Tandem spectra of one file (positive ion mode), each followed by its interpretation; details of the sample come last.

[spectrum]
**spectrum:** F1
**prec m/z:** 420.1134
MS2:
159.0286 ... 245 C6H7O5+
145.0496 ... 288 C6H9O4+
127.0389 ... 620 C6H7O3+
109.0286 ... 350 C6H5O2+
105.0185 ... 390 C3H5O4+
99.0443 ... 196 C5H7O2+
97.0287 ... 635 C5H5O2+
87.0081 ... 532 C3H3O3+
85.0289 ... 1000 C4H5O2+
81.0340 ... 431 C5H5O+
73.0290 ... 130 C3H5O2+
69.0342 ... 392 C4H5O+
55.0187 ... 132 C3H3O+
53.0394 ... 136 C4H5+
Call: Ion C16H22NO12+, likely [M+NH4]+ of C16H18O12; structure open. Estimated probability 0.82. CE 27.5.

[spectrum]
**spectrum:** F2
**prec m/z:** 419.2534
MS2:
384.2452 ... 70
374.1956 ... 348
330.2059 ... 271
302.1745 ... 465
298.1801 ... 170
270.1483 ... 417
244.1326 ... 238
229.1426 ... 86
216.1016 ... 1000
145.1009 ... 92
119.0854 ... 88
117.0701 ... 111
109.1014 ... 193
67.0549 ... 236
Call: Losses from the precursor: C2H7N to 374.1956. Small ions: 145.1009 C11H13+, 119.0854 C9H11+, 117.0701 C9H9+, 109.1014 C8H13+. Ranked ion formulas (unconfirmed): C23H35N2O5+, score 0.31. CE 27.5.

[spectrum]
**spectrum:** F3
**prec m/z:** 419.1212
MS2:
240.0418 ... 1000 C11H11ClNO3+ (C6H13NO5 lost)
222.0314 ... 531 C11H9ClNO2+ (C6H15NO6 lost)
204.0206 ... 144 C11H7ClNO+
194.0366 ... 667 C10H9ClNO+
180.0208 ... 626 C9H7ClNO+
178.0415 ... 80 C10H9ClN+
166.0416 ... 131 C9H9ClN+
164.0259 ... 382 C9H7ClN+
152.0260 ... 948 C8H7ClN+
143.0728 ... 88
117.0575 ... 95
97.0288 ... 90 C5H5O2+
85.0289 ... 304 C4H5O2+
69.0342 ... 88 C4H5O+
Call: Tentative composition C17H24ClN2O8+. Estimated probability 0.59. CE 27.5.

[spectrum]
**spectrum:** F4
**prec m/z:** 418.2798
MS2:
383.2421 ... 421 C21H35O6+ (H2O + NH3 lost)
229.1431 ... 579 C12H21O4+ (C9H19NO3 lost)
173.1170 ... 224 C9H17O3+
155.1065 ... 53 C9H15O2+
111.0443 ... 55 C6H7O2+
109.1014 ... 924 C8H13+
95.0858 ... 61 C7H11+
91.0547 ... 53 C7H7+
83.0861 ... 79 C6H11+
81.0704 ... 147 C6H9+
67.0549 ... 1000 C5H7+
59.0499 ... 67 C3H7O+
57.0343 ... 105 C3H5O+
55.0550 ... 113 C4H7+
Call: Tentative composition C21H40NO7+. CE 27.5.

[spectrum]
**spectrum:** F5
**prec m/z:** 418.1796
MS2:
418.1791 ... 591 C21H28N3O4S+ (precursor)
169.1334 ... 128 C9H17N2O+
157.1334 ... 142 C8H17N2O+
143.0161 ... 676 C6H7O2S+
141.0657 ... 1000 C6H9N2O2+
132.0445 ... 100 C8H6NO+
127.0866 ... 374 C6H11N2O+
106.0655 ... 255 C7H8N+
98.0604 ... 84 C5H8NO+
87.0193 ... 68 C2H3N2O2+
85.0112 ... 516 C4H5S+
84.0811 ... 76 C5H10N+
56.0504 ... 94 C3H6N+
55.0551 ... 87 C4H7+
Call: Tentative composition C21H28N3O4S+. Estimated probability 0.56. CE 27.5.

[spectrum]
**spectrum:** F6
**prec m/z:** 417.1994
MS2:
249.1571 ... 1000 C12H22N2NaO2+ (C8H8O4 lost)
Call: Tentative composition C20H30N2NaO6+. Estimated probability 0.57. CE 27.5.
Ranked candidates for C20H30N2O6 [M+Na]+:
Boc-N-Me-Lys(Z)-OH, CN(C(=O)OC(C)(C)C)C(CCCCNC(=O)OCc1ccccc1)C(=O)O (0.15)
not listed (0.85)

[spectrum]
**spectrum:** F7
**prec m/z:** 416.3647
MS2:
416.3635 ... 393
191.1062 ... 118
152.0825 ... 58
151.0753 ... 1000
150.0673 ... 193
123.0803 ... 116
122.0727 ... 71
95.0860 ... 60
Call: Small ions: 123.0803 C8H11O+, 95.0860 C7H11+. Ranked ion formulas (unconfirmed): C24H51NO2P+, score 0.09. CE 27.5.

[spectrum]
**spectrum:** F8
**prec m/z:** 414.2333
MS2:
163.0601 ... 109 C6H11O5+
145.0494 ... 236 C6H9O4+
133.0495 ... 236 C5H9O4+
127.0390 ... 180 C6H7O3+
115.0391 ... 356 C5H7O3+
109.0288 ... 81 C6H5O2+
97.0287 ... 541 C5H5O2+
87.0445 ... 273 C4H7O2+
85.0289 ... 1000 C4H5O2+
81.0340 ... 66 C5H5O+
73.0290 ... 395 C3H5O2+
69.0342 ... 568 C4H5O+
61.0291 ... 121 C2H5O2+
57.0343 ... 345 C3H5O+
Call: Tentatively hexyl 6-O-pentopyranosylhexopyranoside, CCCCCCOC1OC(COC2OCC(O)C(O)C2O)C(O)C(O)C1O or a related isomer (C17H32O10, [M+NH4]+). Estimated probability 0.62. CE 27.5.
Ranked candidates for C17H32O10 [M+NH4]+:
hexyl 6-O-pentopyranosylhexopyranoside, CCCCCCOC1OC(COC2OCC(O)C(O)C2O)C(O)C(O)C1O (0.62)
1-Hexanol arabinosylglucoside, CCCCCCOC1OC(COC2OC(CO)C(O)C2O)C(O)C(O)C1O (0.03)
not listed (0.35)

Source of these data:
Study organism: Alsophila spinulosa
MS platform: Q Exactive
Title: Reference metabolome of Alsophila spinulosa, several tissues, redundant spectra removed
